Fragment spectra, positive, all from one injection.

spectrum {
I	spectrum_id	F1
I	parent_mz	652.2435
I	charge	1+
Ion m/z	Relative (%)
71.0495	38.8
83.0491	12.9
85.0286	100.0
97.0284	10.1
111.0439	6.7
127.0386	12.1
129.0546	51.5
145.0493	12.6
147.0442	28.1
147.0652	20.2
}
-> Ranked ion formulas (unconfirmed): C27H42NO17+ (91% of fragment height). The first would be C27H38O17 as [M+NH4]+. Assuming C27H42NO17+: fragments: 147.0652 C6H11O4+, 145.0493 C6H9O4+, 129.0546 C6H9O3+, 127.0386 C6H7O3+, 111.0439 C6H7O2+, 97.0284 C5H5O2+, 85.0286 C4H5O2+, 83.0491 C5H7O+, 71.0495 C4H7O+. Retention time: 1.8 min.

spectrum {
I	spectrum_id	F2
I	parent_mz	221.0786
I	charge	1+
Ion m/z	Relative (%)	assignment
58.0656	47.6
90.9764	27.1
91.0544	44.5	C7H7+ (loss of C3H7NaO4)
119.0492	72.2	C8H7O+ (loss of C2H7NaO3)
147.0442	51.5
147.1168	22.2
163.0390	31.0
178.1226	54.0
203.1794	20.8
221.0801	100.0	precursor
}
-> Ion formula probably C10H14NaO4+. Another ion of the same compound would help confirm this. Retention time: 1.8 min.

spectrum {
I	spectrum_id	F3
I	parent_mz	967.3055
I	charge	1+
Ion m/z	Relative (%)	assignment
85.0285	4.5	C4H5O2+
147.0440	5.7
331.0998	55.1	C12H20NaO9+
332.1034	6.9
495.1476	100.0
496.1511	21.7
}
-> Ion formula probably C35H60NaO29+. Another ion of the same compound would help confirm this. Retention time: 1.9 min.

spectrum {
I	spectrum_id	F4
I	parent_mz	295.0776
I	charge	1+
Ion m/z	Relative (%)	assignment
57.0340	12.8	C3H5O+
85.0287	11.5	C4H5O2+
96.0445	21.5
97.0283	13.3	C5H5O2+ (loss of C7H11NaO5)
105.0336	100.0	C7H5O+ (loss of C5H11NaO6)
107.0495	12.2	C7H7O+ (loss of C5H9NaO6)
124.0394	38.2
147.0441	86.8
148.0475	14.8
295.0794	76.8	precursor
}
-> C12H16NaO7+; most likely C12H16O7 as [M+Na]+. No structure assigned. This scan alone may not settle the call. Retention time: 1.9 min.

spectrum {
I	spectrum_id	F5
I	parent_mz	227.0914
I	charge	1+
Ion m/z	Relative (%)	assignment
73.0287	44.4	C3H5O2+ (loss of C8H10O3)
123.0442	12.7	C7H7O2+ (loss of C4H8O3)
140.0468	45.7	C7H8O3+•
155.0704	84.4	C8H11O3+ (piece *c1cc(OC)c(O)c(OC)c1)
156.0738	7.2
167.0703	10.8	C9H11O3+ (loss of C2H4O2)
181.0496	100.0	C9H9O4+ (loss of C2H6O)
182.0527	10.4
209.0811	26.9	C11H13O4+ (loss of H2O)
227.0916	22.0	precursor
}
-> Likely COc1cc(C(=O)CCO)cc(OC)c1O (C11H14O5, [M+H]+). Likely class: Organooxygen compounds. Retention time: 1.9 min.
Possible structures for C11H14O5 [M+H]+ (probability): 73% COc1cc(C(=O)CCO)cc(OC)c1O; 27% none of these

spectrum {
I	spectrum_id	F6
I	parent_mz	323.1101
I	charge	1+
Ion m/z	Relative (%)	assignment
81.0701	3.2	C6H9+
97.0283	3.0	C5H5O2+
105.0335	5.6	C7H5O+
124.0394	7.5
133.0494	3.5	C5H9O4+ (loss of C9H11NaO3)
142.0499	5.0
147.0441	27.2
248.0653	3.3	C11H13NaO5+•
293.0993	9.7	C13H18NaO6+ (loss of CH2O)
323.1102	100.0	precursor
}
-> C14H20NaO7+; most likely C14H20O7 as [M+Na]+. No structure assigned. Another ion of the same compound would help confirm this. Retention time: 1.9 min.

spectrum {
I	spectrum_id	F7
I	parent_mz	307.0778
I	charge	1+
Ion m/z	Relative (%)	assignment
71.0496	5.9	C4H7O+
85.0286	8.3	C4H5O2+
97.0285	5.4	C5H5O2+
105.0336	4.1	C7H5O+
119.0491	5.1	C8H7O+ (loss of C5H9NaO6)
125.0234	3.4	C6H5O3+ (loss of C7H11NaO4)
129.0546	2.3
147.0442	76.5
148.0476	7.3
307.0784	100.0	precursor
}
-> Ion formula probably C13H16NaO7+. Another ion of the same compound would help confirm this. Retention time: 2.0 min.

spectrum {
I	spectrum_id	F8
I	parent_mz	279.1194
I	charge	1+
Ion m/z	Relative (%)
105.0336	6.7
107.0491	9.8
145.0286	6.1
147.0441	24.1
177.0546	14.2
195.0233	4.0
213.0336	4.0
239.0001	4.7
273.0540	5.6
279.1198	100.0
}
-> Unknown. Retention time: 2.0 min.

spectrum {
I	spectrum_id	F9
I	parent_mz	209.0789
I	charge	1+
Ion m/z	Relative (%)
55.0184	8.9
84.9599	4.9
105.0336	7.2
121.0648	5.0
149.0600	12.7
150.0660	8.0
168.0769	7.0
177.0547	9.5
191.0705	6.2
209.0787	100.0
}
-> Low-mass fragments fit 55.0184 C3H3O+. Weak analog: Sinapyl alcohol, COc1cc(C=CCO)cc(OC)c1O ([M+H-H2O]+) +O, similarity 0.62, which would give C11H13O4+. Retention time: 2.0 min.

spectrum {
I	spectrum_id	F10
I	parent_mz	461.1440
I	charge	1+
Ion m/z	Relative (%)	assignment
97.0285	23.0	C5H5O2+
105.0336	91.6	C7H5O+
107.0492	10.6	C7H7O+
123.0441	9.9	C7H7O2+
125.0234	12.3	C6H5O3+
143.0339	9.2	C6H7O4+
205.0473	100.0	C9H10NaO4+
265.0704	9.9	C13H13O6+ (loss of C8H13NaO4)
266.0759	21.2	C11H15NaO6+•
461.1440	41.5	precursor
}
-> Ion formula probably C21H26NaO10+. The call may need more than this one scan. Retention time: 2.0 min.

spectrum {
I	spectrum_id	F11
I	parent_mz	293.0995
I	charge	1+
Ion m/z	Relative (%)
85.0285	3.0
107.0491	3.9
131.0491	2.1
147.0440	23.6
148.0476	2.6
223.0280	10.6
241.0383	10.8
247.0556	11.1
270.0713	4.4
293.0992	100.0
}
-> Ion formula probably C13H18NaO6+. Retention time: 2.0 min.

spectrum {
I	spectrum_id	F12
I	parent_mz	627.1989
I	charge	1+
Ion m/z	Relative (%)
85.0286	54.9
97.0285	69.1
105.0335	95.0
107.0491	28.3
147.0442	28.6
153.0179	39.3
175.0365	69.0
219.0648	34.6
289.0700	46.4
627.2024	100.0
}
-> Low-mass fragments fit 85.0286 C4H5O2+. Retention time: 2.1 min.

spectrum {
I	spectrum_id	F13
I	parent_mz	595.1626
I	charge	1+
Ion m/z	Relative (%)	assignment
57.0340	9.4	C3H5O+
71.0495	91.1	C4H7O+
85.0285	100.0	C4H5O2+
107.0491	12.2	C7H7O+
129.0546	28.2	C6H9O3+
153.0182	22.2	C7H5O4+
195.0287	7.6	C9H7O5+
243.0649	18.1	C14H11O4+
271.0602	11.4	C15H11O5+
289.0703	26.0	C15H13O6+
}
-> Ion formula probably C27H31O15+. Retention time: 2.1 min.

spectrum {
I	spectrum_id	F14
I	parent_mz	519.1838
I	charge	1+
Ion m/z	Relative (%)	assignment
85.0286	5.1	C4H5O2+
105.0335	3.4	C7H5O+
107.0491	18.3	C7H7O+
137.0599	3.1	C8H9O2+
147.0440	67.3
177.0545	5.9	C10H9O3+
415.1353	3.5
444.1391	10.8	C23H24O9+•
445.1442	3.2
519.1841	100.0	precursor
}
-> Ion formula probably C26H31O11+. Retention time: 2.1 min.

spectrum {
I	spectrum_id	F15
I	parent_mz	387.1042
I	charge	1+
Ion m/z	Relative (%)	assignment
105.0336	19.2	C7H5O+
107.0491	9.8	C7H7O+
145.0284	6.5	C9H5O2+
147.0440	7.6
168.0654	6.4
177.0547	29.4	C10H9O3+
178.0586	3.8
201.0525	4.5	C10H10NaO3+ (loss of C8H10O5)
281.1059	3.6
387.1049	100.0	precursor
}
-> C18H20NaO8+; most likely C18H20O8 as [M+Na]+. No structure assigned. Another ion of the same compound would help confirm this. Retention time: 2.2 min.

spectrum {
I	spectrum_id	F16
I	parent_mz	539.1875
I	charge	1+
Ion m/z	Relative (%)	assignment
105.0336	2.4	C7H5O+
107.0491	4.3	C7H7O+
137.0598	2.3	C8H9O2+
147.0441	26.0
148.0474	6.6
175.0366	48.1	C8H8NaO3+
176.0401	3.7
219.1015	7.7	C13H15O3+
276.1081	1.9
539.1888	100.0	precursor
}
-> Ion formula probably C27H32NaO10+. Retention time: 2.2 min.

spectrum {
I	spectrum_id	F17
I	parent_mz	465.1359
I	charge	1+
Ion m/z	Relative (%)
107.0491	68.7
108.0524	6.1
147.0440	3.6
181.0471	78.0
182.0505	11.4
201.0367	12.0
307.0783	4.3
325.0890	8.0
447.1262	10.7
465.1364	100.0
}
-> Losses from the precursor: H2O to 447.1262. Ranked ion formulas (unconfirmed): C18H29N2O8S2+ (97% of fragment height). Retention time: 2.2 min.

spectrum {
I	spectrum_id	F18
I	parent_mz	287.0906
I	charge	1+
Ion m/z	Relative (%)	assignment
119.0492	10.4	C8H7O+ (loss of C8H8O4)
124.0393	17.5
147.0440	100.0
148.0474	10.9
167.0339	82.1	C8H7O4+ (loss of C8H8O)
168.0378	7.7
185.0444	14.7	C8H9O5+ (loss of C8H6)
239.0225	13.3
240.0261	13.3
287.0909	97.3	precursor
}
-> Likely Sakuranetin, COc1cc(O)c2c(c1)OC(c1ccc(O)cc1)CC2=O (C16H14O5, [M+H]+). Retention time: 2.2 min.
Possible structures for C16H14O5 [M+H]+ (probability): 72% Sakuranetin, COc1cc(O)c2c(c1)OC(c1ccc(O)cc1)CC2=O; 28% none of these

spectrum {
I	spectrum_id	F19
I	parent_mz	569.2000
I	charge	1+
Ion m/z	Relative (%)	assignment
97.0284	11.4	C5H5O2+
107.0493	16.5	C7H7O+
137.0596	28.9	C8H9O2+
140.0682	11.4
145.0286	9.1	C9H5O2+
147.0440	100.0
167.0704	10.2	C9H11O3+
175.0365	37.8	C8H8NaO3+
177.0545	63.4	C10H9O3+
569.1997	48.7	precursor
}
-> Ion formula probably C28H34NaO11+. This scan alone may not settle the call. Retention time: 2.2 min.

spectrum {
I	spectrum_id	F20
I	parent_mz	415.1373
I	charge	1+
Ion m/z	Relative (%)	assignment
57.0341	7.3	C3H5O+
97.0285	6.8	C5H5O2+
103.0389	23.3	C4H7O3+
107.0491	10.3	C7H7O+
140.0683	9.0
147.0440	88.7
175.0365	20.2	C8H8NaO3+
220.0706	13.6	C10H13NaO4+•
385.1266	7.3	C19H22NaO7+ (loss of CH2O)
415.1367	100.0	precursor
}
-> Ion formula probably C20H24NaO8+. This scan alone may not settle the call. Retention time: 2.2 min.

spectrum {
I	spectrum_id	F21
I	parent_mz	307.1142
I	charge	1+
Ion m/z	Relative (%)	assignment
107.0491	3.2	C7H7O+
124.0392	2.5
147.0440	21.3
148.0474	2.6
232.0706	57.7	C11H13NaO4+•
233.0744	9.3
239.0228	8.4
257.0324	3.9
276.0969	3.7
307.1145	100.0	precursor
}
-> Ion formula probably C14H20NaO6+. Retention time: 2.2 min.

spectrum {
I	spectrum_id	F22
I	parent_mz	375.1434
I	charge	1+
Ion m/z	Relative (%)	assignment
57.0340	6.8	C3H5O+
97.0285	5.1	C5H5O2+
103.0389	17.8	C4H7O3+
105.0335	13.5	C7H5O+
107.0491	6.0	C7H7O+
137.0597	100.0	C8H9O2+
138.0630	9.5
147.0440	5.1
151.0389	4.1	C8H7O3+
191.0701	6.2	C11H11O3+ (loss of C9H12O4)
}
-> C20H23O7+; most likely C20H22O7 as [M+H]+. No structure assigned. Retention time: 2.2 min.

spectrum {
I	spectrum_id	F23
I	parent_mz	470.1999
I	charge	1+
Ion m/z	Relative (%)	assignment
67.0546	6.9	C5H7+
85.0286	6.2	C4H5O2+
107.0491	100.0	C7H7O+
108.0525	6.9
131.0492	12.8	C9H7O+
147.0441	58.3
148.0473	5.3
167.0706	5.6	C9H11O3+
263.0665	5.2
319.0284	5.3
}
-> Ion formula probably C22H32NO10+. Retention time: 2.3 min.

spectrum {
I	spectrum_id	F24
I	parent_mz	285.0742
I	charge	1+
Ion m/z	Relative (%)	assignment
107.0491	8.7	C7H7O+ (loss of C9H6O4)
141.0181	4.5	C6H5O4+ (loss of C10H8O)
165.0183	79.2	C8H5O4+ (loss of C8H8O)
166.0217	7.2
183.0288	100.0	C8H7O5+ (loss of C8H6)
184.0322	9.8
191.0338	4.7	C10H7O4+ (loss of C6H6O)
229.0864	2.5
239.0911	2.7
285.0751	22.4	precursor
}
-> C16H13O5+; most likely C16H12O5 as [M+H]+. No structure assigned. Retention time: 2.3 min.

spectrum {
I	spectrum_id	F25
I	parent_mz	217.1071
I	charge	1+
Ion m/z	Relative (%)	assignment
83.0492	16.9	C5H7O+ (loss of C5H10O4)
89.0598	16.5	C4H9O2+ (loss of C6H8O3)
101.0597	13.2	C5H9O2+ (loss of C5H8O3)
111.0440	64.6	C6H7O2+ (loss of C4H10O3)
129.0546	21.7	C6H9O3+ (loss of C4H8O2)
155.0702	100.0	C8H11O3+ (loss of C2H6O2)
173.0809	97.7	C8H13O4+ (loss of C2H4O)
174.0842	10.9
199.0960	11.7	C10H15O4+ (loss of H2O)
217.1071	71.2	precursor
}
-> [M+H]+ of C10H16O5; best candidate, uncertain: Lactone G (AA-DEG), O=C1CCCCC(=O)OCCOCCO1. Retention time: 2.3 min.
Possible structures for C10H16O5 [M+H]+ (probability): 62% Lactone G (AA-DEG), O=C1CCCCC(=O)OCCOCCO1; 38% none of these

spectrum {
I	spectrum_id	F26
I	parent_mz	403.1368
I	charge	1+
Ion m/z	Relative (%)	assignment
105.0335	2.8	C7H5O+
107.0490	6.5	C7H7O+
121.0280	1.9
131.0490	2.3
147.0440	9.3
177.0549	2.4
191.0317	2.5	C8H8NaO4+
206.0550	61.6	C9H11NaO4+•
207.0600	7.0
403.1366	100.0	precursor
}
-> [M+Na]+ of C19H24O8; best candidate, uncertain: COc1cc(C(O)C(CO)Oc2c(OC)cc(CO)cc2OC)ccc1O. Retention time: 2.4 min.
Possible structures for C19H24O8 [M+Na]+ (probability): 54% COc1cc(C(O)C(CO)Oc2c(OC)cc(CO)cc2OC)ccc1O; 46% none of these

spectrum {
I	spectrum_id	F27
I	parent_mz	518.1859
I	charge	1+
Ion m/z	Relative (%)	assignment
97.0284	9.1	C5H5O2+
99.0441	12.7	C5H7O2+
107.0492	28.7	C7H7O+
125.0234	8.6	C6H5O3+
137.0597	18.5	C8H9O2+
147.0441	100.0
148.0475	9.7
151.0389	12.3	C8H7O3+
161.0599	26.9	C10H9O2+
287.0761	10.0	C12H15O8+
}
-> Ion formula probably C22H32NO13+. Retention time: 2.4 min.

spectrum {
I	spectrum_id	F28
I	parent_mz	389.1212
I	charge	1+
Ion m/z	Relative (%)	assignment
67.0546	16.9	C5H7+
107.0492	100.0	C7H7O+
108.0525	7.9
111.0441	52.7	C6H7O2+
119.0492	10.1	C8H7O+
131.0492	9.6	C9H7O+
183.0805	10.4	C13H11O+
211.0755	19.1	C14H11O2+ (loss of C6H10O6)
229.0860	35.5	C14H13O3+ (loss of C6H8O5)
283.0806	9.0	C13H15O7+ (loss of C7H6O)
}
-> C20H21O8+; most likely C20H20O8 as [M+H]+. No structure assigned. Retention time: 2.4 min.
Possible structures for C20H20O8 [M+H]+ (probability): 7% OCC1OC(Oc2cc(O)cc(C=Cc3ccc(O)cc3)c2)C(O)C(O)=C1O; 4% O=C1C(O)C(CO)OC(Oc2ccc(C=Cc3cc(O)cc(O)c3)cc2)C1O (in silico); 89% none of these

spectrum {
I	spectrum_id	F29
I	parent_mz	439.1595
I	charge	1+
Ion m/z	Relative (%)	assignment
57.0340	7.7	C3H5O+
71.0494	68.0	C4H7O+
75.0443	4.7	C3H7O2+
83.0493	5.1	C5H7O+
85.0285	94.8	C4H5O2+
107.0491	42.6	C7H7O+
129.0546	25.0	C6H9O3+
131.0491	100.0	C9H7O+
132.0525	9.7
293.1014	9.2	C15H17O6+ (loss of C6H10O4)
}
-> Tentatively CC1OC(OCC2OC(OC(=O)C=Cc3ccccc3)C(O)C(O)C2O)C(O)C(O)C1O or a related isomer (C21H28O11, [M+H-H2O]+). Likely class: Cinnamic acids and derivatives. Retention time: 2.4 min.
Possible structures for C21H28O11 [M+H-H2O]+ (probability): 34% CC1OC(OCC2OC(OC(=O)C=Cc3ccccc3)C(O)C(O)C2O)C(O)C(O)C1O; 66% none of these

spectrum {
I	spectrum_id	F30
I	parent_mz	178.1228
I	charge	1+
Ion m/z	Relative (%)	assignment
58.0656	20.5	C3H8N+ (loss of C8H8O)
91.0542	13.3	C7H7+ (loss of C4H9NO)
119.0491	53.3	C8H7O+ (loss of C3H9N)
120.0526	4.5
145.0283	8.8
147.0441	5.0
149.0596	8.6
151.0753	4.0
160.0605	7.5
178.1226	100.0	precursor
}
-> C11H16NO+; most likely C11H16NO as [M]+. No structure assigned. This scan alone may not settle the call. Retention time: 2.5 min.
Possible structures for C11H16NO [M]+ (probability): 23% (3-formylphenyl)methyl-trimethylazanium, C[N+](C)(C)Cc1cccc(C=O)c1; 13% trimethyl(phenacyl)azanium, C[N+](C)(C)CC(=O)c1ccccc1; 8% (2-formylphenyl)methyl-trimethylazanium, C[N+](C)(C)Cc1ccccc1C=O; 3% (4-formylphenyl)methyl-trimethylazanium, C[N+](C)(C)Cc1ccc(C=O)cc1; 53% none of these

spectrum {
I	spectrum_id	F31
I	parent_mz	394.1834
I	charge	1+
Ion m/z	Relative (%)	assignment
105.0335	52.9	C7H5O+
107.0491	66.1	C7H7O+
119.0492	43.8	C8H7O+
137.0597	100.0	C8H9O2+
147.0440	82.7
149.0599	37.6	C9H9O2+
151.0389	46.1	C8H7O3+
151.0755	36.0	C9H11O2+
161.0596	32.2	C10H9O2+
179.0706	34.8	C10H11O3+
}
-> Ion formula probably C20H28NO7+. Retention time: 2.5 min.
Possible structures for C20H24O7 [M+NH4]+ (probability): 14% COc1cc(C(O)C(CO)Oc2ccc(C=CCO)cc2OC)ccc1O; 86% none of these

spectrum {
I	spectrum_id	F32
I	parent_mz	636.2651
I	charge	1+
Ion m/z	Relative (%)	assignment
85.0285	25.5	C4H5O2+
147.0440	26.0
153.0546	41.6	C8H9O3+
167.0703	13.9	C9H11O3+
311.0909	19.7	C18H15O5+
313.1062	14.5	C18H17O5+
341.1021	46.9	C19H17O6+
343.1178	25.5	C19H19O6+
373.1283	100.0	C20H21O7+
374.1316	20.8
}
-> Tentatively COc1cc(C(O)C(CO)Oc2c(OC)cc(C3Oc4c(OC)cc(C(O)C(O)CO)cc4C3CO)cc2OC)ccc1O or a related isomer (C31H38O13, [M+NH4]+). Retention time: 2.5 min.
Possible structures for C31H38O13 [M+NH4]+ (probability): 32% COc1cc(C(O)C(CO)Oc2c(OC)cc(C3Oc4c(OC)cc(C(O)C(O)CO)cc4C3CO)cc2OC)ccc1O; 68% none of these

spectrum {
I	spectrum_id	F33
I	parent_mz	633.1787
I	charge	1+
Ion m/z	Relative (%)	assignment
107.0491	8.6	C7H7O+
189.0156	9.8	C8H6NaO4+
203.0524	7.6	C6H12NaO6+
259.0789	7.8	C9H16NaO7+
309.0724	22.4	C16H14NaO5+
347.0949	89.2	C12H20NaO10+
348.0986	11.0
351.0686	11.0	C14H16NaO9+
513.1216	8.3
633.1788	100.0	precursor
}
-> C28H34NaO15+; most likely C28H34O15 as [M+Na]+. No structure assigned. Retention time: 2.5 min.
Possible structures for C28H34O15 [M+Na]+ (probability): 10% COc1cc(O)c(C(=O)C=Cc2ccc(O)cc2)c(OC2OC(COC3OC(CO)C(O)C(O)C3O)C(O)C(O)C2O)c1 (in silico); 3% COc1cc2c(c(OC3OC(COC4OC(CO)C(O)C(O)C4O)C(O)C(O)C3O)c1)C(=O)CC(c1ccc(O)cc1)O2 (in silico); 87% none of these

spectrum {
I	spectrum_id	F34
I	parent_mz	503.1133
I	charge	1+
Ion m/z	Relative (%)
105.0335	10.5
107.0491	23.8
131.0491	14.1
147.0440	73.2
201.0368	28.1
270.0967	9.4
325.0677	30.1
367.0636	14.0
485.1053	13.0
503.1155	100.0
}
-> Losses from the precursor: H2O to 485.1053. Ranked ion formulas (unconfirmed): C17H24N2NaO14+ (94% of fragment height). Retention time: 2.5 min.

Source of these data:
Organism: Mus musculus
Instrument: Q Exactive
Study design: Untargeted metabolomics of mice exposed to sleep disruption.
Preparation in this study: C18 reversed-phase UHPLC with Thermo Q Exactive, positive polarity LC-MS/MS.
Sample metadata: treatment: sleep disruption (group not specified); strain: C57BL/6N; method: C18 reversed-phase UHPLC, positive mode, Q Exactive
Project: ONR MouseStudy
